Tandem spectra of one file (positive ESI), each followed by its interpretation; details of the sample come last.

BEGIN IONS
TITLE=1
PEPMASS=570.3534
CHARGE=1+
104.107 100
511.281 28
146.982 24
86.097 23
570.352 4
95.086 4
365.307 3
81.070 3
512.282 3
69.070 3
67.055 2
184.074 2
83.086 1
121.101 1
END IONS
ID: A weak lead: LPC 20:2, C28H54NO7P, [M+Na]+. Estimated probability 0.54. tR 6.7 min.
Assigned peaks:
  86.097 C5H12N+
  95.086 C7H11+
  104.107 C5H14NO+
  146.982 C2H5NaO4P+
  511.281 C25H45NaO7P+ (loss of C3H9N)
  570.352 C28H54NNaO7P+ precursor

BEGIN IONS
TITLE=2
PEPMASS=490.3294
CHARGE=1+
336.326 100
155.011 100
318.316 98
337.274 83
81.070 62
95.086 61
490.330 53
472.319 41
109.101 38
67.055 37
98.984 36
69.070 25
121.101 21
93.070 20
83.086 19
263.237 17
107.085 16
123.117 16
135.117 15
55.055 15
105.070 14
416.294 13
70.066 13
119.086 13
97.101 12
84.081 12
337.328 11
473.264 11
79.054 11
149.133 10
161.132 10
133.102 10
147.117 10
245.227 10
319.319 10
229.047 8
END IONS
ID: Likely the lipid LPE O-20:3 (C25H48NO6P, [M+H]+). Estimated probability 0.89. tR 6.7 min.
Assigned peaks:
  55.055 C4H7+
  67.055 C5H7+
  69.070 C5H9+
  70.066 C4H8N+
  79.054 C6H7+
  81.070 C6H9+
  83.086 C6H11+
  84.081 C5H10N+
  93.070 C7H9+
  95.086 C7H11+
  97.101 C7H13+
  98.984 H4O4P+
  105.070 C8H9+
  107.085 C8H11+
  109.101 C8H13+
  119.086 C9H11+
  121.101 C9H13+
  123.117 C9H15+
  133.102 C10H13+
  135.117 C10H15+
  147.117 C11H15+
  149.133 C11H17+
  155.011 C3H8O5P+
  161.132 C12H17+
  245.227 C18H29+
  263.237 C18H31O+
  318.316 C22H40N+ (loss of C3H9O6P)
  336.326 C22H42NO+ (loss of C3H7O5P)
  337.274 C21H37O3+ (loss of C4H12NO3P)
  416.294 C22H43NO4P+ (loss of C3H6O2)
  472.319 C25H47NO5P+ (loss of H2O)
  490.330 C25H49NO6P+ precursor

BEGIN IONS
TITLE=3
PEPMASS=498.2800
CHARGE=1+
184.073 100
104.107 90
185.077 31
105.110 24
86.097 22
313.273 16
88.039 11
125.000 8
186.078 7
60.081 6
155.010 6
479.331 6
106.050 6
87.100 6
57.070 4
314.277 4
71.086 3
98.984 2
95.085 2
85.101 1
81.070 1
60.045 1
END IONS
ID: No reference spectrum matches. No confident formula. Small ions: 106.050 C3H8NO3+, 104.107 C5H14NO+, 88.039 C3H6NO2+, 86.097 C5H12N+, 60.081 C3H10N+. tR 6.7 min.

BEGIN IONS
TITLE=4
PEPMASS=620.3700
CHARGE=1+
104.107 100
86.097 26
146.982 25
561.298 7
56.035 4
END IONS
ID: Likely the lipid LPC 24:5 (C32H56NO7P, [M+Na]+). Estimated probability 0.70. tR 6.7 min.
Assigned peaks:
  86.097 C5H12N+
  104.107 C5H14NO+
  146.982 C2H5NaO4P+
  561.298 C29H47NaO7P+ (loss of C3H9N)

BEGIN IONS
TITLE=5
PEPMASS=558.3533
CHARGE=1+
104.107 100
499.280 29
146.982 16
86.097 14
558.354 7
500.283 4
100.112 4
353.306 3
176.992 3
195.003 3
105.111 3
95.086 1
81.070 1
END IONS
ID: A weak lead: LPC 19:1, C27H54NO7P, [M+Na]+. Estimated probability 0.50. tR 6.7 min.
Assigned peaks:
  86.097 C5H12N+
  100.112 C6H14N+
  104.107 C5H14NO+
  146.982 C2H5NaO4P+
  499.280 C24H45NaO7P+ (loss of C3H9N)
  558.354 C27H54NNaO7P+ precursor

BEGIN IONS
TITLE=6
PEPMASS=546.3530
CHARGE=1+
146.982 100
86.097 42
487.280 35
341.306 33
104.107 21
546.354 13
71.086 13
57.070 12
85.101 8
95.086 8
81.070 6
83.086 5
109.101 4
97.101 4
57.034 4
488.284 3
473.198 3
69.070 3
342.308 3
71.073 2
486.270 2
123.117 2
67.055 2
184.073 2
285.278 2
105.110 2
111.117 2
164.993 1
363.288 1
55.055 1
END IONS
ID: Ion C26H54NNaO7P+, likely [M+Na]+ of C26H54NO7P; structure open. Estimated probability 1.00. tR 6.7 min.
Assigned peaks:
  57.070 C4H9+
  71.086 C5H11+
  81.070 C6H9+
  83.086 C6H11+
  85.101 C6H13+
  86.097 C5H12N+
  95.086 C7H11+
  104.107 C5H14NO+
  109.101 C8H13+
  146.982 C2H5NaO4P+
  341.306 C21H41O3+
  487.280 C23H45NaO7P+ (loss of C3H9N)
  546.354 C26H54NNaO7P+ precursor

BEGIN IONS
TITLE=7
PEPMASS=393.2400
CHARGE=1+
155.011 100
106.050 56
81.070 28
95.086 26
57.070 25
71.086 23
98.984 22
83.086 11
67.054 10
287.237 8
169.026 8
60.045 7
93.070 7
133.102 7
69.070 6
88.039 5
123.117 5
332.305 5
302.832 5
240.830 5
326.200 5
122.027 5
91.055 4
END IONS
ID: Ion formula probably C19H38O6P+. This scan alone may not settle the call. Estimated probability 0.82. tR 6.7 min.
Assigned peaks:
  57.070 C4H9+
  67.054 C5H7+
  69.070 C5H9+
  71.086 C5H11+
  81.070 C6H9+
  83.086 C6H11+
  91.055 C7H7+
  93.070 C7H9+
  95.086 C7H11+
  98.984 H4O4P+
  123.117 C9H15+
  133.102 C10H13+
  155.011 C3H8O5P+
  169.026 C4H10O5P+
Candidates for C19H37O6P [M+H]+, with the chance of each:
  CPA(16:0/0:0), CCCCCCCCCCCCCCCC(=O)OCC1COP(=O)(O)O1: 0.10
  other: 0.90

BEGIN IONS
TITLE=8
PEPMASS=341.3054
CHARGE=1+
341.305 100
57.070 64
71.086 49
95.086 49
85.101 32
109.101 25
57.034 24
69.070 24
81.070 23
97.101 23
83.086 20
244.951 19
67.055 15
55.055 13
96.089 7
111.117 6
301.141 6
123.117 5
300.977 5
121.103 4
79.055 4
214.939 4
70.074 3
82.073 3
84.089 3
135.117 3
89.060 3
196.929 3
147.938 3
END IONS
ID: Likely the lipid MG 18:0 (C21H42O4, [M+H-H2O]+). Estimated probability 0.80. tR 6.7 min.
Assigned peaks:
  55.055 C4H7+
  57.034 C3H5O+
  57.070 C4H9+
  67.055 C5H7+
  69.070 C5H9+
  71.086 C5H11+
  79.055 C6H7+
  81.070 C6H9+
  83.086 C6H11+
  85.101 C6H13+
  95.086 C7H11+
  97.101 C7H13+
  109.101 C8H13+
  111.117 C8H15+
  123.117 C9H15+
  135.117 C10H15+
  341.305 C21H41O3+ precursor

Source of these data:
Sample origin: Mus musculus
MS platform: Q Exactive
Study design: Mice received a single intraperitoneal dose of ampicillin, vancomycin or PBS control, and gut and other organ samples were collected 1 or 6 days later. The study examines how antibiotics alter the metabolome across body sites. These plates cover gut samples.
Material: duodenum
Extract: methanol-water (1:1)
Method: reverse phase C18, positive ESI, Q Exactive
Project: ABX 3D Mouse Plates 1-16
Accession: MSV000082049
